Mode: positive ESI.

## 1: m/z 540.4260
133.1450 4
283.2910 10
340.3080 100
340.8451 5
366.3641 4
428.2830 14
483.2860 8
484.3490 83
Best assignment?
The ion is C31H58NO6+. This scan alone may not settle the call. Observed at 1319 s.

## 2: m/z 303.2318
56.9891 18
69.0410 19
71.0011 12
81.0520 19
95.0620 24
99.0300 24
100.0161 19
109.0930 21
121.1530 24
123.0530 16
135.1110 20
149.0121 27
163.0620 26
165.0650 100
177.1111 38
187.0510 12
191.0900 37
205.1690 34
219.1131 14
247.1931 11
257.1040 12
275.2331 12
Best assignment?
Tentative composition C20H31O2+. Some main peaks are unassigned, so the spectrum may be mixed. Observed at 1318 s.

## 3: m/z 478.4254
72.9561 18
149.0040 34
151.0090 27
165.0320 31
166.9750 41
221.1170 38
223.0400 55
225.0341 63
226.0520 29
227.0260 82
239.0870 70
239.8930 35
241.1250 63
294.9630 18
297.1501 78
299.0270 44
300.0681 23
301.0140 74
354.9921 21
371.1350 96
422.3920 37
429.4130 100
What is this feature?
Tentative composition C30H56NO3+. Some main peaks are unassigned, so the spectrum may be mixed. Observed at 1318 s.

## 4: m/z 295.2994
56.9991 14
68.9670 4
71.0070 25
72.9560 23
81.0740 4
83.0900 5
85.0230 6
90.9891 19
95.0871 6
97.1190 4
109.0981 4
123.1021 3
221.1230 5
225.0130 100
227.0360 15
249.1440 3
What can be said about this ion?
Tentative composition C20H39O+. This scan alone may not settle the call. Some main peaks are unassigned, so the spectrum may be mixed. Observed at 1318 s.

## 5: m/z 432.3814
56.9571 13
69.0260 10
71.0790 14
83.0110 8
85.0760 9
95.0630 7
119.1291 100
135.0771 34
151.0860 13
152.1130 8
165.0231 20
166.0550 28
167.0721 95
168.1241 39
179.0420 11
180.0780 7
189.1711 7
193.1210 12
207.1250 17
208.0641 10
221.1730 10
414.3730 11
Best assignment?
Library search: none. No confident formula. Observed at 1319 s.

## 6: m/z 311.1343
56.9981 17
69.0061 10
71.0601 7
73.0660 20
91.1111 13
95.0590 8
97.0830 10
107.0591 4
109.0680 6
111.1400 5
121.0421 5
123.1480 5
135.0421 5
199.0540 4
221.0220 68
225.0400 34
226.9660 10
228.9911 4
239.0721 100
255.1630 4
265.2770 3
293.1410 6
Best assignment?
Reads as metal adduct ion. This scan alone may not settle the call. Confidence 0.85. Observed at 1318 s.

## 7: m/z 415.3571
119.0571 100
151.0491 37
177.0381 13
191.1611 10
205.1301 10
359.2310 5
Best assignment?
The ion is C28H47O2+. This scan alone may not settle the call. Some main peaks are unassigned, so the spectrum may be mixed. Observed at 1318 s.

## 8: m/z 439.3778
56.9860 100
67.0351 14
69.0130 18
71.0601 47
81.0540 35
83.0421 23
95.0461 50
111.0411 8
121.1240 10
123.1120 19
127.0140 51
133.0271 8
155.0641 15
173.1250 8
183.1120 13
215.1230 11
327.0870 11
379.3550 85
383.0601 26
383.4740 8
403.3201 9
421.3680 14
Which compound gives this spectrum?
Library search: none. No confident formula. Precursor loses C2H4O2 to 379.3550. Observed at 1318 s.

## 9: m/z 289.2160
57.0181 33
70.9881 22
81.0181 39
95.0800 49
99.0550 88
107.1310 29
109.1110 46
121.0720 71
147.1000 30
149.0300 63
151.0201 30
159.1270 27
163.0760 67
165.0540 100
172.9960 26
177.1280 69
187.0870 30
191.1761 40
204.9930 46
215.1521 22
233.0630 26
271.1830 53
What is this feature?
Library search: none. No confident formula. Observed at 1319 s.

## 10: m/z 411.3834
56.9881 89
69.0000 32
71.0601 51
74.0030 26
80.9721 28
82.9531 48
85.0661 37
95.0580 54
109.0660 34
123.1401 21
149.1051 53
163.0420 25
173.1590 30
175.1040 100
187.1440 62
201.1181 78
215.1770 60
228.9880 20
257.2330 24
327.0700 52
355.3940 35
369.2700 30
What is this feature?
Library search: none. No confident formula. Observed at 1318 s.

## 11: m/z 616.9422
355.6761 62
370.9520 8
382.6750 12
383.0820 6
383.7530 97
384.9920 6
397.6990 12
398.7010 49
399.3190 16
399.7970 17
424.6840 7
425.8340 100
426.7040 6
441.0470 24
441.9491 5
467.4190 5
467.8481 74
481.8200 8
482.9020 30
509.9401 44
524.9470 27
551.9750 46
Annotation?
Reads as inorganic or metal-containing ion. Confidence 0.65. Observed at 1319 s.

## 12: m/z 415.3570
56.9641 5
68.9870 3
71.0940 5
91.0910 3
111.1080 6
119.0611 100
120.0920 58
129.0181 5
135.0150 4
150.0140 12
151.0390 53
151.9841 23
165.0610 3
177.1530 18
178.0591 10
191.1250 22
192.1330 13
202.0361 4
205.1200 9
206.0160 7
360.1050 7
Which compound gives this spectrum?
The ion is C28H47O2+. This scan alone may not settle the call. Some main peaks are unassigned, so the spectrum may be mixed. Observed at 1320 s.

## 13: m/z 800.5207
146.9530 16
183.9910 19
595.5300 11
617.5070 100
741.5190 30 C43H75NaO6P+
What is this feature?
Ion C44H76NNaO8P+, likely [M+Na]+ of C44H76NO8P; structure open. Class: Glycerophospholipids. This scan alone may not settle the call. Confidence 0.81. Observed at 1317 s.

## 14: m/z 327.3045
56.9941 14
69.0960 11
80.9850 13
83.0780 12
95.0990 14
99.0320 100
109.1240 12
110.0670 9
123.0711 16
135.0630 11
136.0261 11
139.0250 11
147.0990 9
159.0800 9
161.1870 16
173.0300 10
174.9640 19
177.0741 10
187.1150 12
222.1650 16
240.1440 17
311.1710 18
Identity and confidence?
Tentative composition C24H39+. This scan alone may not settle the call. Some main peaks are unassigned, so the spectrum may be mixed. Observed at 1318 s.

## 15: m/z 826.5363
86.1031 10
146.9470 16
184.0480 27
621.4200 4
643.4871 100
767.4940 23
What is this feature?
Tentative composition C46H78NNaO8P+. This scan alone may not settle the call. Observed at 1318 s.

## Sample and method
Sample origin: Homo sapiens
MS platform: Orbitrap Eclipse
Material: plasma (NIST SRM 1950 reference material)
Method: MS/MS in quadrupole linear ion trap
Title: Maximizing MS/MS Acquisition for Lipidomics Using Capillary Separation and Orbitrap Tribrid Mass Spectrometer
